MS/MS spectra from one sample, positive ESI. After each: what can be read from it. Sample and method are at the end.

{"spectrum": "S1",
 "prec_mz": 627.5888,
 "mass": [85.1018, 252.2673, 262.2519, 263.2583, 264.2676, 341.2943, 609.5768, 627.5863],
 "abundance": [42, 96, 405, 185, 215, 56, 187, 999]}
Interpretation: Precursor loses H2O to 609.5768. By mass alone: 85.1018 C6H13+. It comes off at 7.8 min.

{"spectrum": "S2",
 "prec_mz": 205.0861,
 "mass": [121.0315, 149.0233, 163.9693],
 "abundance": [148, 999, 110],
 "ann": ["", "C8H5O3+ loss of C4H8", ""]}
Interpretation: [M+H-H2O]+ of C12H14O4; probably Monobutyl phthalate, CCCCOC(=O)c1ccccc1C(=O)O or a near isomer. It comes off at 8.1 min.
Structure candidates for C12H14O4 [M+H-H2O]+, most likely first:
  39% Monobutyl phthalate, CCCCOC(=O)c1ccccc1C(=O)O
  61% something else

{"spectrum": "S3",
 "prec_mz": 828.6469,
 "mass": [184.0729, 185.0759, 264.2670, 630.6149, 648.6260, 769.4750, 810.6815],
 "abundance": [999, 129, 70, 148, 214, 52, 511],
 "ann": ["C5H15NO4P+", "", "C18H34N+", "C42H80NO2+ loss of C5H11O6P", "C42H82NO3+ loss of C5H9O5P", "", ""]}
Interpretation: Ion formula probably C47H91NO8P+. It comes off at 8.2 min.

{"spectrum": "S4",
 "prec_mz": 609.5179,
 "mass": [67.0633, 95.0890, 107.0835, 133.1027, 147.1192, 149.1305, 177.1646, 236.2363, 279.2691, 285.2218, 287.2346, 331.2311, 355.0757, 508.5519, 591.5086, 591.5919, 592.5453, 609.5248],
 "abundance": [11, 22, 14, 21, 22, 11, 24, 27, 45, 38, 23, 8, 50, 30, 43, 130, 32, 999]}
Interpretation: Precursor loses H2O to 591.5086. It comes off at 8.3 min.

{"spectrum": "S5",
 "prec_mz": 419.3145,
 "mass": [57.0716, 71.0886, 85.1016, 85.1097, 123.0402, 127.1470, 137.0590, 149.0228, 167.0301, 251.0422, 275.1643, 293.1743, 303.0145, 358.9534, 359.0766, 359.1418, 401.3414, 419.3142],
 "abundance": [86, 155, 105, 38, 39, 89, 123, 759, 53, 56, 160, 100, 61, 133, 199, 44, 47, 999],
 "ann": ["", "", "C6H13+", "", "", "C9H19+", "C8H9O2+", "C8H5O3+", "", "", "C17H23O3+ loss of C9H20O", "C17H25O4+ loss of C9H18", "", "", "", "", "", "C26H43O4+ (precursor)"]}
Interpretation: Ion formula probably C26H43O4+. This ion alone may not settle the call. It comes off at 8.8 min.

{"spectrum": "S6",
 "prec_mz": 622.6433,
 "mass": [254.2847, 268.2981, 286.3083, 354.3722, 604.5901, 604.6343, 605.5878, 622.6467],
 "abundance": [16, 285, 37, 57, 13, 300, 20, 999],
 "ann": ["C17H36N+", "C18H38N+", "C18H40NO+", "C23H48NO+", "", "", "", "C41H84NO2+ (precursor)"]}
Interpretation: Likely formula C41H83NO2 ([M+H]+, ion C41H84NO2+). It comes off at 9.1 min.
Structure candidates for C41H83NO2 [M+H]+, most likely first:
  19% CCCCCCCCCCCCCCCCCCCCCCC(=O)NC(C)C(O)CCCCCCCCCCCCCCC (in silico)
  81% something else

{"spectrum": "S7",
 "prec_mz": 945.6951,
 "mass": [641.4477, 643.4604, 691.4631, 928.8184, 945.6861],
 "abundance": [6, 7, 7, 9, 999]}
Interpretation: Ion formula probably C61H94NaO6+. This ion alone may not settle the call. It comes off at 9.6 min.

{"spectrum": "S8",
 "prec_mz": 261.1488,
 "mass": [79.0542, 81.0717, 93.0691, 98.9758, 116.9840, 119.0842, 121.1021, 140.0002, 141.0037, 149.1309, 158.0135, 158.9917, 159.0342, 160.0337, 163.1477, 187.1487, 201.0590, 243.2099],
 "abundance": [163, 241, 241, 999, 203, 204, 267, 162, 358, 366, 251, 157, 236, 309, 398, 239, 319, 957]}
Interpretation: Precursor loses C2H2O3 to 187.1487. By mass alone: 163.1477 C12H19+, 121.1021 C9H13+, 93.0691 C7H9+, 79.0542 C6H7+. It comes off at 9.7 min.

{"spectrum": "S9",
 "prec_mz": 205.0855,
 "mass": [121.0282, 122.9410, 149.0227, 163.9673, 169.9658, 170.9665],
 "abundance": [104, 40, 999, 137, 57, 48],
 "ann": ["C7H5O2+ loss of C5H8O", "", "C8H5O3+ loss of C4H8", "", "", ""]}
Interpretation: [M+H-H2O]+ of C12H14O4; probably Monobutyl phthalate, CCCCOC(=O)c1ccccc1C(=O)O or a near isomer. It comes off at 11.7 min.
Structure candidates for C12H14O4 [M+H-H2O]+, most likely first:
  40% Monobutyl phthalate, CCCCOC(=O)c1ccccc1C(=O)O
  60% something else

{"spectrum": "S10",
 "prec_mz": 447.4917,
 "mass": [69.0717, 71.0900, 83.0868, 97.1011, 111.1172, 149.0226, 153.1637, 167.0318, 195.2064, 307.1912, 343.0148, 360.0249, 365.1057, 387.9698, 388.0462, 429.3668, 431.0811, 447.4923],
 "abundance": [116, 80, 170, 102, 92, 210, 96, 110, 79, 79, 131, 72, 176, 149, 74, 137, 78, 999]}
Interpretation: By mass alone: 153.1637 C11H21+, 111.1172 C8H15+, 97.1011 C7H13+. It comes off at 11.7 min.

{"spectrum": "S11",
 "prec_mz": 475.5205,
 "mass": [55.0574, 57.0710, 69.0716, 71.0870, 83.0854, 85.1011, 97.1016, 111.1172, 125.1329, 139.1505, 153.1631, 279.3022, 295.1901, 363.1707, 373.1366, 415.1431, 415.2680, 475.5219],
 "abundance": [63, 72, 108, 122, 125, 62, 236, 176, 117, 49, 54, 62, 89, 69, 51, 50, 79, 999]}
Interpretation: Ranked ion formulas (unconfirmed): C34H67+ (40% of fragment height). By mass alone: 153.1631 C11H21+, 125.1329 C9H17+, 111.1172 C8H15+, 97.1016 C7H13+, 85.1011 C6H13+, 83.0854 C6H11+. It comes off at 11.7 min.

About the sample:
Sample origin: Homo sapiens
Preparation in this study: Serum lipid extraction.
Clinical group: secondary progressive multiple sclerosis
Material: serum
Method: LC-QTOF positive mode
Data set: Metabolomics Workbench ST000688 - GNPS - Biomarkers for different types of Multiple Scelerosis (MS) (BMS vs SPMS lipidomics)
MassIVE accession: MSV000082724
